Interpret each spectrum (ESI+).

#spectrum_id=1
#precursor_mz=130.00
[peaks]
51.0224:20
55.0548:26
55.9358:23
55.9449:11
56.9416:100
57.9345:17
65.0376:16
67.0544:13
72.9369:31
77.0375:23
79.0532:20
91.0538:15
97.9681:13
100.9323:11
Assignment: No annotation. It comes off at 15.1 min.

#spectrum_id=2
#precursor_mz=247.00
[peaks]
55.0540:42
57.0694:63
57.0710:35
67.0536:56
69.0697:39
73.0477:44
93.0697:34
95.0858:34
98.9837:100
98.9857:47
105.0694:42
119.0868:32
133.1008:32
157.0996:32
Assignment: Low-mass fragments fit 55.0540 C4H7+. It comes off at 15.1 min.

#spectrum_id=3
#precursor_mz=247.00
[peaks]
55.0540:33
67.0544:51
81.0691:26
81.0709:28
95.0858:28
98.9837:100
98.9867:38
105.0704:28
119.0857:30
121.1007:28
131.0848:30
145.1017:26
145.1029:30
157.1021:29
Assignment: Low-mass fragments fit 67.0544 C5H7+, 55.0540 C4H7+. It comes off at 15.0 min.

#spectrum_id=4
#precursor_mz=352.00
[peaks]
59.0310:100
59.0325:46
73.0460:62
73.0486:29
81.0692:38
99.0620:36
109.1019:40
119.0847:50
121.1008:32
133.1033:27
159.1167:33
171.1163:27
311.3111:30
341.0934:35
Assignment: Low-mass fragments fit 121.1008 C9H13+. It comes off at 15.0 min.

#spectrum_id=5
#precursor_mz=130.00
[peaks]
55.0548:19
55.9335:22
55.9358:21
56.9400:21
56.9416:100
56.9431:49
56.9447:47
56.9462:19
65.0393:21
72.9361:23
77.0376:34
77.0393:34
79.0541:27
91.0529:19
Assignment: Unknown. It comes off at 15.2 min.

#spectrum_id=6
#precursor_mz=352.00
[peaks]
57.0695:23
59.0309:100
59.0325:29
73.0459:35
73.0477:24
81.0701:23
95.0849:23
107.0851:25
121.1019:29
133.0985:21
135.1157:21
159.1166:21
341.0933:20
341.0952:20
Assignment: Low-mass fragments fit 107.0851 C8H11+, 81.0701 C6H9+, 57.0695 C4H9+. It comes off at 14.8 min.

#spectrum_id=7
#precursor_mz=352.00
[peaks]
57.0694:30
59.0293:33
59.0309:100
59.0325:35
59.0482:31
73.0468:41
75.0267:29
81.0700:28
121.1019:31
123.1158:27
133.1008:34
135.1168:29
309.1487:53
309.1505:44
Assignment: Low-mass fragments fit 135.1168 C10H15+, 81.0700 C6H9+. It comes off at 15.2 min.

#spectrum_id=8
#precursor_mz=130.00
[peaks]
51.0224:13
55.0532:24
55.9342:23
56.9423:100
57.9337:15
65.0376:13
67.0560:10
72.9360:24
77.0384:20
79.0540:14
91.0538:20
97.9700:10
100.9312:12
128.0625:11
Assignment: No annotation. It comes off at 14.9 min.

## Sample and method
Study organism: Water
Material: river water passive sampler extract
Method: in-house method, reversed-phase LC-HRMS
Tags: Network
